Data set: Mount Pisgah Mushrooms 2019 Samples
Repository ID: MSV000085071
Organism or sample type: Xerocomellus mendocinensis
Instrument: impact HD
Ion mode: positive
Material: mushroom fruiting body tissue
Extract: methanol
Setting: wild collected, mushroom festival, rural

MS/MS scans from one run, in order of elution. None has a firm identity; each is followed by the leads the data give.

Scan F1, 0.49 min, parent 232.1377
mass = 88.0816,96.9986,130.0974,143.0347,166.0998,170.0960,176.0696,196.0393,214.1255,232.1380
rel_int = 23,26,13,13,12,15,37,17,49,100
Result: Neutral losses: H2O to 214.1255.

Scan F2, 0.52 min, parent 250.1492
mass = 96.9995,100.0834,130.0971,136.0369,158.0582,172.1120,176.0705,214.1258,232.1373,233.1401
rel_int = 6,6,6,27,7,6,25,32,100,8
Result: Neutral losses: H2O to 232.1373. By mass alone: 130.0971 C5H12N3O+.

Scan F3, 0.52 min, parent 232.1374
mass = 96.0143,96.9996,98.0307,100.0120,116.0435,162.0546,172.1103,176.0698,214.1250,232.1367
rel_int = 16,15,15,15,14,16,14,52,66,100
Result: No confident match or formula.

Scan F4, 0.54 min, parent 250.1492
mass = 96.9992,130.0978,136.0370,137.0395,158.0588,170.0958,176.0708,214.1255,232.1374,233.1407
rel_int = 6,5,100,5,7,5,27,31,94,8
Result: Neutral losses: H2O to 232.1374.

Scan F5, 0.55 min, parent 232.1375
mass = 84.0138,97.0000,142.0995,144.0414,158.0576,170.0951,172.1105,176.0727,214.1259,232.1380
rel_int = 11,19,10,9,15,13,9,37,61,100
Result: Neutral losses: H2O to 214.1259.

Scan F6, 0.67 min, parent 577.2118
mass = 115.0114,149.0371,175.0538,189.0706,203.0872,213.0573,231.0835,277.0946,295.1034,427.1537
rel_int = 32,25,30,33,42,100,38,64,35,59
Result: Unassigned.

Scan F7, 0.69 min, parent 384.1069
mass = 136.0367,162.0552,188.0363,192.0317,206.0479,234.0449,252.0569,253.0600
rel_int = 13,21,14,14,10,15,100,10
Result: Unknown.

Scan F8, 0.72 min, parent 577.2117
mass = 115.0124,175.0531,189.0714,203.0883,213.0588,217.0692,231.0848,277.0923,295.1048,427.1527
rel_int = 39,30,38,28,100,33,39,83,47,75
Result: No annotation.

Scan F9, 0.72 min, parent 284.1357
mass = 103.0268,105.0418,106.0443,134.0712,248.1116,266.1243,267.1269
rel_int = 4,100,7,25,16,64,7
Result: Ranked ion formulas (unconfirmed): C11H18N5O4+, score 0.67; C10H22NO8+, score 0.32. If right, neutral C11H17N5O4, [M+H]+. Under C11H18N5O4+: assigned ions: 266.1243 C11H16N5O3+, 134.0712 C7H8N3+. Neutral losses: H2O to 266.1243.

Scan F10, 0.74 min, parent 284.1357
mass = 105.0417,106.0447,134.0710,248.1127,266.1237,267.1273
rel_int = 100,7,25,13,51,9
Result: Ranked ion formulas (unconfirmed): C11H18N5O4+, score 0.65; C10H22NO8+, score 0.35. If right, neutral C11H17N5O4, [M+H]+. Under C11H18N5O4+: fragment formulas: 266.1237 C11H16N5O3+, 134.0710 C7H8N3+. Neutral losses: H2O to 266.1237.

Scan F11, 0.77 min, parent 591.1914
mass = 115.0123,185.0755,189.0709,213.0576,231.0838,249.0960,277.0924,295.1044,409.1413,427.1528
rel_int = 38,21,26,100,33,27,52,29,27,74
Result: Unknown.

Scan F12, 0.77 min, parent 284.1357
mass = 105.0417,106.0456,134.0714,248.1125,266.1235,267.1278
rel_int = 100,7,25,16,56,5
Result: Ranked ion formulas (unconfirmed): C10H22NO8+, score 0.35. Neutral losses: H2O to 266.1235.

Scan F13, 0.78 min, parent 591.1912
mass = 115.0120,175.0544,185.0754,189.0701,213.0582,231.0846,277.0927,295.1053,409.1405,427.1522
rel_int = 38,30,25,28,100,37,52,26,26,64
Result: Unknown.

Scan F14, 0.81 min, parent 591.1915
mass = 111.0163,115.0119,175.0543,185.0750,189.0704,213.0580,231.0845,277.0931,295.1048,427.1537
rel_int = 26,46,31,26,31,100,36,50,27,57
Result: Unassigned.

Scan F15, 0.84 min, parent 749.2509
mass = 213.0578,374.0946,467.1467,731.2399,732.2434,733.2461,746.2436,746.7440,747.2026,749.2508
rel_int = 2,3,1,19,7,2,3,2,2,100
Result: Ranked ion formulas (unconfirmed): C45H37N2O9+, score 0.09. Neutral losses: H2O to 731.2399.

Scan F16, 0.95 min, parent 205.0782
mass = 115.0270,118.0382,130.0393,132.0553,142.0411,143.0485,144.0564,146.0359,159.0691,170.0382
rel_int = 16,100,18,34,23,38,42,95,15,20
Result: Not annotated.

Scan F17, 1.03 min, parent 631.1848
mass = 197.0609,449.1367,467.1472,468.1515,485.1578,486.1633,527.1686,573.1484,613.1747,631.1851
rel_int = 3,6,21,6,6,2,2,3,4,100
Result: Neutral losses: H2O to 613.1747.

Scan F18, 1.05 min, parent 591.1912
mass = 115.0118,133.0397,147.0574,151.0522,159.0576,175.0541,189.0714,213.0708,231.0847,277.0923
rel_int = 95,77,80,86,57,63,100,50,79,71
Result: Not annotated.

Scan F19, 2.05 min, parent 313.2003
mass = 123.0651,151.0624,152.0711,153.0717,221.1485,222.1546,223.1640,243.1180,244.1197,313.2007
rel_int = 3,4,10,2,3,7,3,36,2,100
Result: No annotation.

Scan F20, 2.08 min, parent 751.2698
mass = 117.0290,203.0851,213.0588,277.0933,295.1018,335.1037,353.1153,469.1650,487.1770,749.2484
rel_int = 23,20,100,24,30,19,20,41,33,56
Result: Unassigned.

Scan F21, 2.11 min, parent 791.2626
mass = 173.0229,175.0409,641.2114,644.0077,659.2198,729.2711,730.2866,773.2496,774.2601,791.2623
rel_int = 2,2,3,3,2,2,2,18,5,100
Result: Neutral losses: H2O to 773.2496, C5H8O4 to 659.2198.

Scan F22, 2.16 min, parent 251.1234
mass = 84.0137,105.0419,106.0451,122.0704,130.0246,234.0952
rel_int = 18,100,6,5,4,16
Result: Ranked ion formulas (unconfirmed): C9H19N2O6+, score 0.18. Neutral losses: NH3 to 234.0952. By mass alone: 122.0704 C6H8N3+.

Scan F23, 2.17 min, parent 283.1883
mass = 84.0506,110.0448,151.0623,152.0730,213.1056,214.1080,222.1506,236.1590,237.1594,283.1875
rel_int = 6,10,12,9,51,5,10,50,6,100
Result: Unknown.

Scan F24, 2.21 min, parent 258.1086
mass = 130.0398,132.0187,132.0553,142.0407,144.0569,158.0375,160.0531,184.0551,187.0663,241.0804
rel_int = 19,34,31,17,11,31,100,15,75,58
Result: Neutral losses: NH3 to 241.0804.

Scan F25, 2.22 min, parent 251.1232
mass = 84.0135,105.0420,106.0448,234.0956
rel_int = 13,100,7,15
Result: Ranked ion formulas (unconfirmed): C9H19N2O6+, score 0.15. Neutral losses: NH3 to 234.0956.

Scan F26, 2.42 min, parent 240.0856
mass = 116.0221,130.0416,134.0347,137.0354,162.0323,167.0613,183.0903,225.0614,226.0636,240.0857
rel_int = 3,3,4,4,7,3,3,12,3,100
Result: No confident match or formula.

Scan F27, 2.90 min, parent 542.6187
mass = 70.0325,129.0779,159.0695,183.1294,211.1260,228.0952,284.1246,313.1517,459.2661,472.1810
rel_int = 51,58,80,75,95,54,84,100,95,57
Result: Unassigned.

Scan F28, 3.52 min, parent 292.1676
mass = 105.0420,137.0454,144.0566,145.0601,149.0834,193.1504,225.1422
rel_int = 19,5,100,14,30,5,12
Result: Ranked ion formulas (unconfirmed): C15H22N3O3+, score 0.10.

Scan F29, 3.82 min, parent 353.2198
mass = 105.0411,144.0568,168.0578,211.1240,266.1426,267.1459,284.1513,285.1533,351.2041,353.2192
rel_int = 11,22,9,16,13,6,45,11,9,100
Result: Best ion formula, uncertain: C20H30N2NaO2+. A better scan would help confirm this.

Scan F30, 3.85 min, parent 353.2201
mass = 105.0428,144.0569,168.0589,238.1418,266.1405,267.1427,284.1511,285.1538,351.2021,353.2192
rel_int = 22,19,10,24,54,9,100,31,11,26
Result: Best ion formula, uncertain: C20H30N2NaO2+. A better scan would help confirm this. (p = 0.69).
Peaks:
- 353.2192 precursor
- 284.1511 C15H21N2NaO2+•
- 144.0569 C10H8O+•
- 105.0428 C4H6N2Na+

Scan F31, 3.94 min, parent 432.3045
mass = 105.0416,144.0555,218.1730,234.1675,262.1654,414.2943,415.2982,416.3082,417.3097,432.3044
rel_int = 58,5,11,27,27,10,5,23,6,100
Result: Neutral losses: H2O to 414.2943. By mass alone: 144.0555 C8H6N3+.

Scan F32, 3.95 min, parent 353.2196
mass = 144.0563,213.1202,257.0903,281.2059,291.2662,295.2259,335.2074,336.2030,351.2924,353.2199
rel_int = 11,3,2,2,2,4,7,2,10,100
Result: Best ion formula, uncertain: C20H30N2NaO2+. A better scan would help confirm this.

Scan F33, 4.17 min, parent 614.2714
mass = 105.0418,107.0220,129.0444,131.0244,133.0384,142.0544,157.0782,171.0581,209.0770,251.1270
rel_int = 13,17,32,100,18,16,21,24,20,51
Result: By mass alone: 129.0444 C8H5N2+.

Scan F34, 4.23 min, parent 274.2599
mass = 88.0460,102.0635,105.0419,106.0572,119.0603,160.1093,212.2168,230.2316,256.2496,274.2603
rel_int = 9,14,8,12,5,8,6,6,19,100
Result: Neutral losses: H2O to 256.2496.
